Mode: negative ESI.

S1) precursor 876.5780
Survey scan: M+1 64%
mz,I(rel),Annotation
73.965,1277,
88.046,1144,
91.976,10000,
97.874,1105,
227.181,1416,C17H23-
281.226,1504,C14H34O3P-
283.265,4045,C18H35O2-
391.833,1198,
508.339,1278,
Annotation: Best ion formula, uncertain: C49H83NO10P-. Elutes at 562 s. CE 27.5.

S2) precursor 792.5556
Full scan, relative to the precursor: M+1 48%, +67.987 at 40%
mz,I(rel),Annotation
91.974,1273,
168.044,1103,C4H11NO4P-
224.070,631,C7H15NO5P-
255.233,2327,C16H31O2-
259.243,848,C19H31-
279.233,6128,C18H31O2-
281.249,5459,C18H33O2-
303.233,10000,C20H31O2-
506.326,598,C25H49NO7P-
Annotation: [M-H]- of C45H80NO8P; a weak lead is PE-NMe2(20:4(8Z,11Z,14Z,17Z)/18:1(11Z)), CCC=CCC=CCC=CCC=CCCCCCCC(=O)OCC(COP(=O)(O)OCCN(C)C)OC(=O)CCCCCCCCCC=CCCCCCC or something close to it. Elutes at 545 s. CE 27.5.
Chance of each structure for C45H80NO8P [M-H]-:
- 0.10 PE-NMe2(20:4(8Z,11Z,14Z,17Z)/18:1(11Z)), CCC=CCC=CCC=CCC=CCCCCCCC(=O)OCC(COP(=O)(O)OCCN(C)C)OC(=O)CCCCCCCCCC=CCCCCCC
- 0.08 PE-NMe2(18:1(11Z)/20:4(8Z,11Z,14Z,17Z)), CCC=CCC=CCC=CCC=CCCCCCCC(=O)OC(COC(=O)CCCCCCCCCC=CCCCCCC)COP(=O)(O)OCCN(C)C
- 0.82 other

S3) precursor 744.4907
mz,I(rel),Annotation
168.044,598,
255.233,2964,C16H31O2-
256.237,3318,
257.240,1249,
279.233,9219,
280.237,10000,
281.240,4341,
536.508,408,C34H66NO3-
Annotation: Best ion formula, uncertain: C41H72NNaO7P-. This ion alone may not settle the call. The spectrum may be mixed. Elutes at 552 s. CE 27.5.

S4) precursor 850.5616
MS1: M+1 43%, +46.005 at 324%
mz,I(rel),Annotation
84.004,2135,
91.976,9766,
127.041,2174,C6H7O3-
171.099,2086,
244.738,2061,
244.901,2903,
255.234,9097,C16H31O2-
283.243,3865,C21H31-
303.232,5195,C20H31O2-
327.233,10000,
458.774,2063,
558.188,2333,
Annotation: Ion C47H81NO10P-, likely [M+HCOO]- of C46H80NO8P; structure open. Class: Glycerophospholipids. Elutes at 555 s. CE 27.5.

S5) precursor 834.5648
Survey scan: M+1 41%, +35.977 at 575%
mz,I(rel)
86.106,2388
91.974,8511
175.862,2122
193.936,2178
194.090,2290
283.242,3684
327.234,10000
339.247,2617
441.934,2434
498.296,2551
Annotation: Tentatively the lipid PC O-38:7 (C46H80NO7P, [M+HCOO]-). Much of the strong signal is not assigned to this ion. Elutes at 559 s. CE 27.5.

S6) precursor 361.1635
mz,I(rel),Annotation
71.014,903,C3H3O2-
91.974,1890,
181.007,854,
220.148,1797,C14H20O2-•
221.156,4163,C14H21O2- (C4H5NaO4 lost)
229.183,826,
236.106,10000,C13H16O4-•
293.176,3149,
Annotation: Ion C18H26NaO6-, likely [M-H+HCOONa]- of C17H26O4; structure open. This ion alone may not settle the call. Elutes at 556 s. CE 27.5.

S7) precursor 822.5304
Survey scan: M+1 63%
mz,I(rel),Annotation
61.988,1422,
84.119,1048,
91.976,5117,
123.051,1315,
184.949,1234,C2H2O8P-
281.250,5415,C18H33O2-
303.233,10000,C20H31O2-
637.442,1395,C39H59NO6-•
Annotation: Best ion formula, uncertain: C45H77NO10P-. Class: Glycerophospholipids. A better scan would help confirm this. Elutes at 548 s. CE 27.5.

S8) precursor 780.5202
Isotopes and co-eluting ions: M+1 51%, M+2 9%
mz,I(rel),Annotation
91.972,426,
259.243,640,C19H31-
269.249,502,C17H33O2-
303.233,10000,C20H31O2-
494.289,715,C23H45NO8P-
Annotation: Best ion formula, uncertain: C43H75NO9P-. Elutes at 569 s. CE 27.5.
Chance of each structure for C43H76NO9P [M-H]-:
- 0.21 CCCCCC=CCC=CCC=CCC=CCCCC(=O)OC(COC(C)=O)COP(=O)(O)OCCNC(=O)CCCCCCCCCCCCCCC
- 0.08 CCCCCC=CCC=CCC=CCC=CCCCC(=O)OCC(COP(=O)(O)OCCNC(=O)CCCCCCCCCCCCCCC)OC(C)=O
- 0.71 other

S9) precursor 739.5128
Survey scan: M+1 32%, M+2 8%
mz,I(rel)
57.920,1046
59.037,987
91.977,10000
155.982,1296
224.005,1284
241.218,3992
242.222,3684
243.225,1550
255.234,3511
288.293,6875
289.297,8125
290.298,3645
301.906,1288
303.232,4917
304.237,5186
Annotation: Best ion formula, uncertain: C41H73NO8P-. The selected precursor is its M+1 isotope peak. Elutes at 569 s. CE 27.5.

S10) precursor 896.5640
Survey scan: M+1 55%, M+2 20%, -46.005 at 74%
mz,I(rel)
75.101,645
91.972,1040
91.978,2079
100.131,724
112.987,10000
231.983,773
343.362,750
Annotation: Best ion formula, uncertain: C48H83NO12P-. This ion alone may not settle the call. Elutes at 552 s. CE 27.5.

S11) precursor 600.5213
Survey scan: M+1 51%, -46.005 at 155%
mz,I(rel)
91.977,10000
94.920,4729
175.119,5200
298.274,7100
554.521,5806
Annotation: Best ion formula, uncertain: C35H70NO6-. Much of the strong signal is not assigned to this ion. Elutes at 566 s. CE 27.5.

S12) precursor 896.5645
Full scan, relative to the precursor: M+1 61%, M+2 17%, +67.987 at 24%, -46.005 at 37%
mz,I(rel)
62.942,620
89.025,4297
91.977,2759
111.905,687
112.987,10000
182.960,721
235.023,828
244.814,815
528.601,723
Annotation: Best ion formula, uncertain: C48H83NO12P-. This ion alone may not settle the call. Elutes at 573 s. CE 27.5.

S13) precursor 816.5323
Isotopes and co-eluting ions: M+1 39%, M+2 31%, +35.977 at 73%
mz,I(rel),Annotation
91.975,2744,
95.124,638,
95.130,537,
116.964,598,
253.218,1221,C16H29O2-
255.233,4883,C16H31O2-
281.249,1934,C18H33O2-
303.233,10000,C20H31O2-
468.380,671,
617.875,665,
682.878,752,
751.717,855,
779.666,789,
780.471,725,
Annotation: Best ion formula, uncertain: C44H80ClNO8P-. Elutes at 538 s. CE 27.5.

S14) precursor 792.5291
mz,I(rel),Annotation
91.975,918,
127.830,551,
168.044,745,
224.069,776,
255.234,3423,C16H31O2-
259.244,945,C19H31-
279.233,10000,C18H31O2-
281.249,3071,C18H33O2-
303.233,5371,C20H31O2-
329.249,1820,C22H33O2-
753.790,584,
Annotation: Tentatively the lipid PC 34:2 (C42H80NO8P, [M+Cl]-). The spectrum may be mixed. Elutes at 556 s. CE 27.5.

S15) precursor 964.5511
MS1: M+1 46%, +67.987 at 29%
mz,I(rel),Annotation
91.974,2054,
112.987,10000,C2F3O2-
344.855,618,
380.120,522,
600.929,563,
Annotation: Best ion formula, uncertain: C49H82F3NO12P-. This ion alone may not settle the call. Elutes at 566 s. CE 27.5.

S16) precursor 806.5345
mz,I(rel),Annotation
65.040,913,C5H5-
91.975,9639,
113.959,1023,
116.920,945,
150.017,844,
200.883,958,
255.233,6611,C16H31O2-
256.237,1605,
279.234,1754,C18H31O2-
280.236,3691,
281.240,2983,
282.240,1144,
283.244,3438,C21H31-
303.233,10000,C20H31O2-
327.232,5732,
341.905,1117,
452.281,1732,
496.307,1053,
512.112,1031,
572.756,1098,
596.923,1203,
Annotation: Ion C45H77NO9P-, likely [M-H]- of C45H78NO9P; structure open. Class: Glycerophospholipids. A better scan would help confirm this. The spectrum may be mixed. Elutes at 562 s. CE 27.5.
Chance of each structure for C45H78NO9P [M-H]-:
- 0.07 CCC=CCC=CCC=CCC=CCCCCCCC(=O)OCC(COP(=O)(O)OCCNC(=O)CCCCCCCCCC=CCCCCCC)OC(C)=O
- 0.04 CCCCCC=CCC=CCC=CCC=CCCCC(=O)OC(COC(C)=O)COP(=O)(O)OCCNC(=O)CCCCCCCCCC=CCCCCCC
- 0.04 CCC=CCC=CCC=CCC=CCCCCCCC(=O)OCC(COP(=O)(O)OCCNC(=O)CCCCC)OC(=O)CCCCCCCC=CCCCC
- 0.85 other

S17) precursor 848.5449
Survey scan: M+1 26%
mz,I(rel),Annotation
89.025,10000,C3H5O3-
91.975,7183,
182.820,1637,
204.014,1967,
255.234,3765,C16H31O2-
279.234,3899,C18H31O2-
281.250,7993,C18H33O2-
303.236,3003,C20H31O2-
329.250,5088,C22H33O2-
377.760,1598,
379.714,1846,
423.731,2023,
458.855,1908,
509.245,1937,C22H40NO10P-•
589.303,1804,
611.971,2008,
639.311,2340,
732.669,2074,
739.534,1846,
Annotation: Tentatively the lipid PE 40:7 (C45H76NO8P, [M+CH3COO]-). This ion alone may not settle the call. Elutes at 552 s. CE 27.5.

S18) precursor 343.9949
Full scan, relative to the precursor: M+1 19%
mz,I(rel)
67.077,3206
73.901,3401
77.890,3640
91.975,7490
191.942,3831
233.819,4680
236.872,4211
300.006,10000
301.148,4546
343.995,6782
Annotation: Likely inorganic or metal-containing ion. Elutes at 556 s. CE 27.5.

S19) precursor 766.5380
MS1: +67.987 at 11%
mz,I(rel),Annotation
91.976,1653,
168.044,578,C4H11NO4P-
224.070,449,C7H15NO5P-
241.219,510,C15H29O2-
255.234,5796,C16H31O2-
259.243,1277,C19H31-
287.286,1158,
303.233,10000,C20H31O2-
440.675,457,
480.313,433,C23H47NO7P-
529.476,450,C32H66O3P-
Annotation: [M-H]- of C43H78NO8P; a weak lead is CCC=CCC=CCC=CCC=CCCCCCCC(=O)OCC(COP(=O)(O)OCCN(C)C)OC(=O)CCCCCCCCCCCCCCC or something close to it. Class: Glycerophospholipids. Elutes at 551 s. CE 27.5.
Chance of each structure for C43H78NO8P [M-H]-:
- 0.17 CCCCCC=CCC=CCC=CCC=CCCCC(=O)OC(COC(=O)CCCCCCCCCCCCCCC)COP(=O)(O)OCCN(C)C
- 0.06 CCC=CCC=CCC=CCC=CCCCCCCC(=O)OCC(COP(=O)(O)OCCN(C)C)OC(=O)CCCCCCCCCCCCCCC
- 0.77 other

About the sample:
MS platform: Thermo Q Exactive Orbitrap
Sample: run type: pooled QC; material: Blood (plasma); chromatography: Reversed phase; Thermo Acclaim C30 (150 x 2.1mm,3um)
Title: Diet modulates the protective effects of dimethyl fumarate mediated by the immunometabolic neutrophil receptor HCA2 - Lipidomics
